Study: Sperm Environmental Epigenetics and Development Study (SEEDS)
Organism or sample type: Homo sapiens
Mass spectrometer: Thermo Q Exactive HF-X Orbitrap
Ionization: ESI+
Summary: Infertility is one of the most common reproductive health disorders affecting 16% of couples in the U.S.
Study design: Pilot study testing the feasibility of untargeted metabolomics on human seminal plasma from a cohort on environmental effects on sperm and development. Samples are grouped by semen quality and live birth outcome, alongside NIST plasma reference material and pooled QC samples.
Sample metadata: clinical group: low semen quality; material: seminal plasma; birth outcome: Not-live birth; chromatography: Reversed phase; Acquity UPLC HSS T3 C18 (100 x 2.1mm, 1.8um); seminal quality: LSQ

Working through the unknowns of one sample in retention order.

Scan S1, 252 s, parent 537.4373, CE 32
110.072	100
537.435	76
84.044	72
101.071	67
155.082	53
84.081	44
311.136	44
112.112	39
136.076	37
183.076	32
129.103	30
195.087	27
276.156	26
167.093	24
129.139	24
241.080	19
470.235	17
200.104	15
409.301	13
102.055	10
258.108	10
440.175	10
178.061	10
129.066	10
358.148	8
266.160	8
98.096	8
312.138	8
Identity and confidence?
Small ions: 167.093 C7H11N4O+, 155.082 C7H11N2O2+, 136.076 C8H10NO+, 129.139 C7H17N2+, 129.103 C6H13N2O+, 129.066 C5H9N2O2+, 112.112 C7H14N+, 110.072 C5H8N3+, 102.055 C4H8NO2+, 101.071 C4H9N2O+, 98.096 C6H12N+, 84.081 C5H10N+, 84.044 C4H6NO+. Possible markers: 136.076 (tyrosine immonium), 110.072 (histidine immonium), 84.081 (lysine or pipecolate immonium). Candidate ion formulas, none certain: C30H57N4O4+ (76% of fragment height). The spectrum may be mixed.

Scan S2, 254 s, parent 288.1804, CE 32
70.065	100	C4H8N+
175.119	83
271.177	55
85.028	49	C4H5O2+
81.070	49	C6H9+
127.076	30	C7H11O2+ (C7H15NO3 lost)
112.087	28
60.056	25
229.157	21
109.065	20	C7H9O+ (C7H17NO4 lost)
228.171	13
229.108	12	C11H17O5+ (C3H9N lost)
157.108	10
86.097	10	C5H12N+
60.081	10	C3H10N+
158.093	9
145.087	7	C7H13O3+ (C7H13NO2 lost)
144.103	6
140.083	6
116.071	6	C5H10NO2+ (C9H16O3 lost)
211.099	5
115.087	5
225.173	5
254.152	4
212.130	4
208.146	4
98.060	4	C5H8NO+ (C9H18O4 lost)
130.098	4
What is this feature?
Likely formula C14H25NO5 ([M+H]+, ion C14H26NO5+). The spectrum may be mixed.

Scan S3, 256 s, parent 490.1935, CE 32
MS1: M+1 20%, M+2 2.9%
156.077	100	C6H10N3O2+
110.071	62	C5H8N3+
402.177	15	C19H24N5O5+ (C3H4O3 lost)
446.202	13
263.139	13	C14H19N2O3+
129.102	11	C6H13N2O+
162.092	11	C10H12NO+
219.113	11	C12H15N2O2+
84.081	9	C5H10N+
136.077	8	C8H10NO+
86.096	7	C5H12N+
234.124	6	C12H16N3O2+
84.045	6	C4H6NO+
249.171	5	C13H21N4O+
341.123	4	C16H21O8+ (C6H7N5 lost)
112.112	4
60.045	3
195.086	3
Which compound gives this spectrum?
Likely formula C22H27N5O8 ([M+H]+, ion C22H28N5O8+).
Possible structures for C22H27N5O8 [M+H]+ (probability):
- CC(=O)NC(CCC(=O)O)C(=O)NC(Cc1ccc(O)cc1)C(=O)NC(Cc1cnc[nH]1)C(=O)O (in silico) 0.11
- other 0.89

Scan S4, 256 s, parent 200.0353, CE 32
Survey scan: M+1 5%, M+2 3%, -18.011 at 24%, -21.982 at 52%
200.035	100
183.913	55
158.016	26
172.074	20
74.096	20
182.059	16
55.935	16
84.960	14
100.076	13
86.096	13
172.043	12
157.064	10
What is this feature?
No confident match or formula.

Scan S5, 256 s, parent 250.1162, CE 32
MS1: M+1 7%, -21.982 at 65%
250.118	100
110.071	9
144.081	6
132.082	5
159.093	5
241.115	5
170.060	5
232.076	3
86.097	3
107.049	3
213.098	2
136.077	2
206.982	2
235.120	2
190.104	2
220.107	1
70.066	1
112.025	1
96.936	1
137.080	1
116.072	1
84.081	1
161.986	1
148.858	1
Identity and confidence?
Neutral losses: CH2O to 220.107. Small ions: 110.071 C5H8N3+, 107.049 C7H7O+, 86.097 C5H12N+, 84.081 C5H10N+. Possible markers: 110.071 (histidine immonium), 86.097 (leucine or isoleucine immonium).

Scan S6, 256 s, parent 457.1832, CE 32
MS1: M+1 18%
110.071	100	C5H8N3+
253.093	41	C10H13N4O4+
457.183	22	C21H25N6O6+ (precursor)
181.109	10	C8H13N4O+
271.104	6	C10H15N4O5+ (C11H10N2O lost)
320.124	6	C15H18N3O5+ (C6H7N3O lost)
138.067	5	C6H8N3O+
136.087	5	C7H10N3+
292.105	3
188.071	3
235.082	3
What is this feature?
[M+H]+ of C21H24N6O6; probably NC(Cc1cnc[nH]1)C(=O)NC(CC(=O)O)C(=O)NC(Cc1c[nH]c2ccccc12)C(=O)O or a near isomer. Likely class: Polypeptides.
Possible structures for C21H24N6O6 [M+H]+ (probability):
- NC(Cc1cnc[nH]1)C(=O)NC(CC(=O)O)C(=O)NC(Cc1c[nH]c2ccccc12)C(=O)O 0.74
- other 0.26

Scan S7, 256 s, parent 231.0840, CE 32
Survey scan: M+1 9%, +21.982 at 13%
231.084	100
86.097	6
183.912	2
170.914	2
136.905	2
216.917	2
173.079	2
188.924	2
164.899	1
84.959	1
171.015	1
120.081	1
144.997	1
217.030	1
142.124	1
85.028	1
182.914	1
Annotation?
No confident match or formula.

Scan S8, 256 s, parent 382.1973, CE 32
110.071	100	C5H8N3+
136.075	88	C8H10NO+
249.160	56	C14H21N2O2+ (C4H7NO4 lost)
86.097	52	C5H12N+
130.066	40	C9H8N+
84.081	38	C5H10N+
159.091	28	C10H11N2+
70.065	24	C4H8N+
88.039	20	C3H6NO2+
277.156	18	C15H21N2O3+ (C3H7NO3 lost)
113.071	18	C5H9N2O+
346.822	17
361.166	13
276.167	13
253.094	13	C12H15NO5+•
190.061	12	C9H8N3O2+ (C9H20O4 lost)
111.074	12
131.069	12
269.114	11	C12H17N2O5+ (C6H11NO lost)
112.087	10	C5H10N3+
132.081	10	C9H10N+
175.119	9
129.103	9	C6H13N2O+
96.044	9	C5H6NO+
114.055	9	C5H8NO2+
115.086	8	C5H11N2O+
296.176	8
333.080	8
Best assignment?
Likely formula C18H27N3O6 ([M+H]+, ion C18H28N3O6+). Likely class: Polypeptides. A better scan would help confirm this. The spectrum may be mixed.
Possible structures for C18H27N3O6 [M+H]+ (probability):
- Leu-Tyr-Ser, CC(C)CC(N)C(=O)NC(Cc1ccc(O)cc1)C(=O)NC(CO)C(=O)O 0.29
- Ile-Tyr-Ser, CCC(C)C(N)C(=O)NC(Cc1ccc(O)cc1)C(=O)NC(CO)C(=O)O 0.03
- other 0.68

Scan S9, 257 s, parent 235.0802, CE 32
156.077	100	C6H10N3O2+ (C2H2NNaO lost)
72.081	88	C4H10N+ (C4H2N3NaO3 lost)
110.071	41	C5H8N3+ (C3H4NNaO3 lost)
84.045	22	C4H6NO+ (C4H6N3NaO2 lost)
187.144	12
86.096	11	C5H12N+ (C3N3NaO3 lost)
55.054	11	C4H7+ (C4H5N4NaO3 lost)
130.979	10
112.991	8
120.082	6
207.034	6
157.080	6
What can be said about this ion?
Tentatively CN(C=O)c1c(N)n(C)c(=O)n(C)c1=O (C8H12N4O3, [M+Na]+). Likely class: Diazines. This ion alone may not settle the call. The spectrum may be mixed.

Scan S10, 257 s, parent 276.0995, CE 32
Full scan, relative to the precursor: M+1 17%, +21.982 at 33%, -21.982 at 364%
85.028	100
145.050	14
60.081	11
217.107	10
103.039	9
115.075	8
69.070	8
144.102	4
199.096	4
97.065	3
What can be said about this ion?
Small ions: 145.050 C6H9O4+, 115.075 C6H11O2+, 103.039 C4H7O3+, 85.028 C4H5O2+, 69.070 C5H9+, 60.081 C3H10N+. Possible markers: 85.028 (the acylcarnitine marker).

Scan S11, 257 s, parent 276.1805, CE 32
85.028	100	C4H5O2+ (C9H21NO3 lost)
276.180	79	C13H26NO5+ (precursor)
145.050	13	C6H9O4+ (C7H17NO lost)
60.081	11	C3H10N+
217.107	9	C10H17O5+ (C3H9N lost)
103.039	9	C4H7O3+ (C9H19NO2 lost)
115.075	8	C6H11O2+ (C7H15NO3 lost)
69.070	8	C5H9+
144.102	4	C7H14NO2+ (C6H12O3 lost)
199.097	4
97.065	3
Which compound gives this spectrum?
Likely the lipid CAR 6:0;O (C13H25NO5, [M+H]+). The spectrum may be mixed.

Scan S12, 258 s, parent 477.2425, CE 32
70.065	100	C4H8N+
110.072	92	C5H8N3+
477.243	34	C17H33N8O8+ (precursor)
86.096	11	C5H12N+
390.208	6
367.209	6	C16H27N6O4+ (CH6N2O4 lost)
105.066	6	C3H9N2O2+
398.705	5
395.205	5
111.075	5
84.045	5	C4H6NO+
71.069	4
83.060	4	C4H7N2+
147.077	4
150.067	4
130.051	4
122.071	4
99.092	4
60.045	3
216.096	3
209.102	3
93.045	3
Best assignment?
Ion formula probably C17H33N8O8+. The spectrum may be mixed.
Possible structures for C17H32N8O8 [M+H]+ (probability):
- N=C(N)NCCCC(NC(=O)C(CCC(N)=O)NC(=O)C(N)CO)C(=O)NC(CO)C(=O)O (in silico) 0.13
- other 0.87

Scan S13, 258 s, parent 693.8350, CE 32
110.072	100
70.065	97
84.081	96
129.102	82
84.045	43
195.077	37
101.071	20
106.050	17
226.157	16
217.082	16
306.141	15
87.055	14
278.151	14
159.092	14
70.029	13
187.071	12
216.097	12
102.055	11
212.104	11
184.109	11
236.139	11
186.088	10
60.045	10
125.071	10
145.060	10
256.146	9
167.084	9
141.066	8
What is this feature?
Small ions: 159.092 C10H11N2+, 145.060 C5H9N2O3+, 141.066 C6H9N2O2+, 129.102 C6H13N2O+, 125.071 C6H9N2O+, 110.072 C5H8N3+, 106.050 C3H8NO3+, 102.055 C4H8NO2+, 101.071 C4H9N2O+, 87.055 C3H7N2O+, 84.081 C5H10N+, 84.045 C4H6NO+, 70.065 C4H8N+, 70.029 C3H4NO+, 60.045 C2H6NO+. Possible markers: 110.072 (histidine immonium), 84.081 (lysine or pipecolate immonium), 84.045 (glutamate or glutamine fragment). The spectrum may be mixed.

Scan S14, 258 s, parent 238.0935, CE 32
192.088	100	C8H10N5O+ (CH2O2 lost)
220.083	39	C9H10N5O2+ (H2O lost)
165.064	34	C6H7N5O+•
224.064	21
195.075	5
175.061	4
178.072	4
166.072	3
What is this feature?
[M+H]+ of C9H11N5O3, probably Sepiapterin, CC(O)C(=O)C1=Nc2c([nH]c(N)nc2=O)NC1. Likely class: Pteridines and derivatives. The spectrum may be mixed.
Possible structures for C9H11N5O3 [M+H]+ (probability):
- Sepiapterin, CC(O)C(=O)C1=Nc2c([nH]c(N)nc2=O)NC1 0.74
- other 0.26

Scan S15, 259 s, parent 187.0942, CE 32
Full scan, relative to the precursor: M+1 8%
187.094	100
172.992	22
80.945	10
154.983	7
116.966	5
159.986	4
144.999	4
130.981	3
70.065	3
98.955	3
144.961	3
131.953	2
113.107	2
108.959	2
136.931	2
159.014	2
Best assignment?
Small ions: 113.107 C6H13N2+, 70.065 C4H8N+.

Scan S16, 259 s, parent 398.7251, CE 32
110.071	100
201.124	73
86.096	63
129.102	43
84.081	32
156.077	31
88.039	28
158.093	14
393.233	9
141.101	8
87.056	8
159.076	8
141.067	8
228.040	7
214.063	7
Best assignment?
Small ions: 159.076 C6H11N2O3+, 158.093 C6H12N3O2+, 156.077 C6H10N3O2+, 129.102 C6H13N2O+, 110.071 C5H8N3+, 88.039 C3H6NO2+, 87.056 C3H7N2O+, 86.096 C5H12N+, 84.081 C5H10N+. Possible markers: 110.071 (histidine immonium), 86.096 (leucine or isoleucine immonium), 84.081 (lysine or pipecolate immonium). The spectrum may be mixed.

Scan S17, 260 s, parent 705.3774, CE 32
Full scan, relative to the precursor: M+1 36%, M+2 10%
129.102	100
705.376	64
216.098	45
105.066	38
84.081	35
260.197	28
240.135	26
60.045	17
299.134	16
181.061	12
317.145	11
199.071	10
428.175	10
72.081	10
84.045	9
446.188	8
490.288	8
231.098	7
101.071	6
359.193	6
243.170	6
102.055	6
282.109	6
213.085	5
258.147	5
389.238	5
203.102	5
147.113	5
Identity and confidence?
Small ions: 129.102 C6H13N2O+, 105.066 C3H9N2O2+, 102.055 C4H8NO2+, 101.071 C4H9N2O+, 84.081 C5H10N+, 84.045 C4H6NO+, 72.081 C4H10N+, 60.045 C2H6NO+. Possible markers: 84.081 (lysine or pipecolate immonium).

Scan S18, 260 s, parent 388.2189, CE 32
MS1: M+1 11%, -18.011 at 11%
240.098	100	C10H14N3O4+ (C6H16N2O2 lost)
370.208	80	C16H28N5O5+ (H2O lost)
84.044	73	C4H6NO+
129.066	68	C5H9N2O2+
128.082	38	C5H10N3O+
132.102	37	C6H14NO2+
86.096	33	C5H12N+
239.114	33	C10H15N4O3+ (C6H15NO3 lost)
211.119	29	C9H15N4O2+ (C7H15NO4 lost)
212.103	27	C9H14N3O3+ (C7H16N2O3 lost)
83.060	26	C4H7N2+
243.134	25	C11H19N2O4+ (C5H11N3O2 lost)
257.124	20	C10H17N4O4+ (C6H13NO2 lost)
197.129	18	C10H17N2O2+ (C6H13N3O4 lost)
101.071	17	C4H9N2O+
354.166	15
353.182	15	C16H25N4O5+ (H2O + NH3 lost)
146.092	15	C5H12N3O2+
195.077	14	C9H11N2O3+ (C7H19N3O3 lost)
242.150	12	C11H20N3O3+ (C5H10N2O3 lost)
371.193	12	C16H27N4O6+ (NH3 lost)
223.071	8
308.161	7	C15H22N3O4+ (CH8N2O2 lost)
388.219	6	C16H30N5O6+ (precursor)
74.060	6	C3H8NO+
203.102	6	C8H15N2O4+ (C8H15N3O2 lost)
167.081	4
What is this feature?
[M+H]+ of C16H29N5O6; a weak lead is Gln-Gln-Ile, CCC(C)C(NC(=O)C(CCC(N)=O)NC(=O)C(N)CCC(N)=O)C(=O)O or something close to it.
Possible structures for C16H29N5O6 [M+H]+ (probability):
- Gln-Gln-Leu, CC(C)CC(NC(=O)C(CCC(N)=O)NC(=O)C(N)CCC(N)=O)C(=O)O 0.28
- Gln-Gln-Ile, CCC(C)C(NC(=O)C(CCC(N)=O)NC(=O)C(N)CCC(N)=O)C(=O)O 0.15
- other 0.57

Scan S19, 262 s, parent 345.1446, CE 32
136.075	100	C8H10NO+
129.102	60	C6H13N2O+
84.081	47	C5H10N+
60.045	29	C2H6NO+
70.065	23	C4H8N+
86.096	18	C5H12N+
84.044	15	C4H6NO+
240.133	12
110.071	11
116.071	11	C5H10NO2+
345.146	10	C18H21N2O5+ (precursor)
72.081	9	C4H10N+
197.101	7
119.049	7	C8H7O+
164.081	7
321.661	6
139.086	6	C7H11N2O+
232.140	6
195.112	6	C10H15N2O2+ (C8H6O3 lost)
102.055	6	C4H8NO2+
95.060	6	C5H7N2+
182.080	6	C9H12NO3+ (C9H9NO2 lost)
70.029	6	C3H4NO+
222.123	5
171.148	4
321.158	4
223.107	4
334.849	4
Identity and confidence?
[M+H]+ of C18H20N2O5; a weak lead is Tyr-Tyr, NC(Cc1ccc(O)cc1)C(=O)NC(Cc1ccc(O)cc1)C(=O)O or something close to it. Likely class: Carboxylic acids and derivatives. The spectrum may be mixed.
Possible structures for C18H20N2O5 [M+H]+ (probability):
- Tyr-Tyr, NC(Cc1ccc(O)cc1)C(=O)NC(Cc1ccc(O)cc1)C(=O)O 0.21
- other 0.79
